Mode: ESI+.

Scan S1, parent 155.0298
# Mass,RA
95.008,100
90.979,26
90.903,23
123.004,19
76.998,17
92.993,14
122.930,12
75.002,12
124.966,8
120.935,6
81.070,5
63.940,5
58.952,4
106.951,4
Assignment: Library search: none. Formula: undetermined. Losses from the precursor: CH4O to 123.004, C2H4O2 to 95.008. tR 9.2 min.

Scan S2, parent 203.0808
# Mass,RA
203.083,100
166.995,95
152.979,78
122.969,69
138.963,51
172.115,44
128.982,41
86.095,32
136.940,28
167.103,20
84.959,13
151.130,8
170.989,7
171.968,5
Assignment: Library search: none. Formula: undetermined. Losses from the precursor: HCl to 167.103. tR 9.2 min.

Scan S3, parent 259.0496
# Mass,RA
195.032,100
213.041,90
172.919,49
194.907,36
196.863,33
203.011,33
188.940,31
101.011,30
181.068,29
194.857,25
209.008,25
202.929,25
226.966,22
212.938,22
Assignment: Ion formula probably C10H12ClN2O4+. Some main peaks are unassigned, so the spectrum may be mixed. tR 9.1 min.

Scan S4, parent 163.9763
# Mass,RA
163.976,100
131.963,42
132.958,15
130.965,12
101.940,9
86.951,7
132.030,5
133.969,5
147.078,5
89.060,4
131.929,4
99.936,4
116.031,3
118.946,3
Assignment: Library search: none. Formula: undetermined. tR 9.8 min.

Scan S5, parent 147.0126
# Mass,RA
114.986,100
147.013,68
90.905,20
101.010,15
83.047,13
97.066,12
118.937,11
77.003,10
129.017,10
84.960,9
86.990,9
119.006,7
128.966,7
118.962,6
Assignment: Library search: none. Ranked ion formulas (unconfirmed): C5H7O3S+, score 0.20. Losses from the precursor: CH4O to 114.986. tR 9.1 min.

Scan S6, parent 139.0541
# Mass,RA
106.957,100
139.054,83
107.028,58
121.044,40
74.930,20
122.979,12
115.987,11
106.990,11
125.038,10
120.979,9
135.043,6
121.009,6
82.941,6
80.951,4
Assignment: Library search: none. Formula: undetermined. Losses from the precursor: H2O to 121.044, CH4O to 107.028. tR 9.3 min.

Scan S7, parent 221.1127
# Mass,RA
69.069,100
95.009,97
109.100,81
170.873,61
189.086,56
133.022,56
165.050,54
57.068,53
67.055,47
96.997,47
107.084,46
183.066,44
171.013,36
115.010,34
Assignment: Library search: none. Formula: undetermined. Losses from the precursor: CH4O to 189.086, C4H8 to 165.050. tR 9.5 min.

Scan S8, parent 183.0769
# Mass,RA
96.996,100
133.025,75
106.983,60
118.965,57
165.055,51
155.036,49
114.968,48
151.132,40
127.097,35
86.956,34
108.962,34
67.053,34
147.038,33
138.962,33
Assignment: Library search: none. Formula: undetermined. tR 9.5 min.

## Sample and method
Mass spectrometer: 6545 Q-TOF LC/MS
Run details: run type: blank
Project: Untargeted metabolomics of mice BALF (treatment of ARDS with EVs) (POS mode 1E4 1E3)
